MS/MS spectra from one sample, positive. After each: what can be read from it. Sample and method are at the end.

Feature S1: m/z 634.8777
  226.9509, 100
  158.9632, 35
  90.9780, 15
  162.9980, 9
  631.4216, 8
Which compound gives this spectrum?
Likely inorganic or metal-containing ion. (p = 0.80). tR 11.4 min.

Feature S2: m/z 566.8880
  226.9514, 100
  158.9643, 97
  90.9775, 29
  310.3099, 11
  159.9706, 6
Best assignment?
Likely inorganic or metal-containing ion. (p = 0.80). tR 11.3 min.

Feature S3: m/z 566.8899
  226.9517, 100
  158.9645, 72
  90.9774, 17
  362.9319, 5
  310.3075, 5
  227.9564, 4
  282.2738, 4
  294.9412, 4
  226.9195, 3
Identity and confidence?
Likely inorganic or metal-containing ion. (p = 0.80). tR 11.9 min.

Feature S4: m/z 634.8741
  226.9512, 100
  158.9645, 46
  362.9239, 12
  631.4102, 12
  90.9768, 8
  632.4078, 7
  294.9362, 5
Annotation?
Likely inorganic or metal-containing ion. (p = 0.80). tR 11.4 min.

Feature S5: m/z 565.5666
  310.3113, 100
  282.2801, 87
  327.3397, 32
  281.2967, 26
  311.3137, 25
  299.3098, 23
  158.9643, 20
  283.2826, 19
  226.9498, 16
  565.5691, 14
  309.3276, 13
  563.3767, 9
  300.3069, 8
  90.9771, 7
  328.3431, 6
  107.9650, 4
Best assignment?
The ion is C36H73N2O2+. A better scan would help confirm this. tR 10.4 min.

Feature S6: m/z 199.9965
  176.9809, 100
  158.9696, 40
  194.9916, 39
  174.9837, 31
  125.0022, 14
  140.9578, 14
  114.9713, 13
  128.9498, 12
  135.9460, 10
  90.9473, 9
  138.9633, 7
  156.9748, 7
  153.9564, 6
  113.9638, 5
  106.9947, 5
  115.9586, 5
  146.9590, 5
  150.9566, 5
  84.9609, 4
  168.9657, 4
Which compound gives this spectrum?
Likely inorganic or metal-containing ion. (p = 0.80). tR 12.4 min.

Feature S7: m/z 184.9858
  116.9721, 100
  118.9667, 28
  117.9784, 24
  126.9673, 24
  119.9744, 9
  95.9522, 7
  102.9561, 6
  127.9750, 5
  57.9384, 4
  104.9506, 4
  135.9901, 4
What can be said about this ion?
Likely inorganic or metal-containing ion. (p = 0.80). tR 11.8 min.

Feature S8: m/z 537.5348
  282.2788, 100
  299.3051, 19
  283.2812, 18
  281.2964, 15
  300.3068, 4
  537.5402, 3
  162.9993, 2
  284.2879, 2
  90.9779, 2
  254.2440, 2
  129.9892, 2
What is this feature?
[M+H]+ of C34H68N2O2; a weak lead is N-[2-(hexadecanoylamino)ethyl]hexadecanamide, CCCCCCCCCCCCCCCC(=O)NCCNC(=O)CCCCCCCCCCCCCCC or something close to it. Likely class: Fatty Acyls. (p = 0.68). tR 11.7 min.
Fragment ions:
- m/z 537.5402 C34H69N2O2+ (precursor)
- m/z 299.3051 C18H39N2O+
- m/z 282.2788 C18H36NO+
Possible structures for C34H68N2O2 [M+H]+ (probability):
- N-[2-(hexadecanoylamino)ethyl]hexadecanamide, CCCCCCCCCCCCCCCC(=O)NCCNC(=O)CCCCCCCCCCCCCCC: 0.68
- something else: 0.32

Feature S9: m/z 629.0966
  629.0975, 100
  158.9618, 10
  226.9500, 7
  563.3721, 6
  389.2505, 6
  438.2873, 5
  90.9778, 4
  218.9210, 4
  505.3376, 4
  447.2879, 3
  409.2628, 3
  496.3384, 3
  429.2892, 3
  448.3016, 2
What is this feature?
Likely inorganic or metal-containing ion. A better scan would help confirm this. (p = 0.78). tR 10.9 min.

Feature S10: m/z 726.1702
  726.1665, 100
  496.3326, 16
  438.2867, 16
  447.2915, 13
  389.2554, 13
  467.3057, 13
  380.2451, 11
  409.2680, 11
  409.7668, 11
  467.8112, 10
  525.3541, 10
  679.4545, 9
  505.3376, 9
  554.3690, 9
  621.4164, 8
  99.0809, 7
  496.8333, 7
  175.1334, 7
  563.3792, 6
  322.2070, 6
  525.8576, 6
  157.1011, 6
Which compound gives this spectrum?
Fragments with one fitting formula: 157.1011 C12H13+, 99.0809 C6H11O+. No confident formula. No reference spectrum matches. tR 10.3 min.

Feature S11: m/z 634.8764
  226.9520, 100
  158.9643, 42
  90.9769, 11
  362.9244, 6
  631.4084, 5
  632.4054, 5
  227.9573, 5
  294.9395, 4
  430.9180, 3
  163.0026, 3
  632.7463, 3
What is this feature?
Likely inorganic or metal-containing ion. (p = 0.80). tR 11.9 min.

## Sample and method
Species: Mus musculus
Instrument: maXis
Study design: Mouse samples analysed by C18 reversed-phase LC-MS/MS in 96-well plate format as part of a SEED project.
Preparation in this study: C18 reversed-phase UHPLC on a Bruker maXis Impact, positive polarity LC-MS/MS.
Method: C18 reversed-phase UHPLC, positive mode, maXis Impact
Data set: SEED - select analysis files
Tags: SEED
Accession: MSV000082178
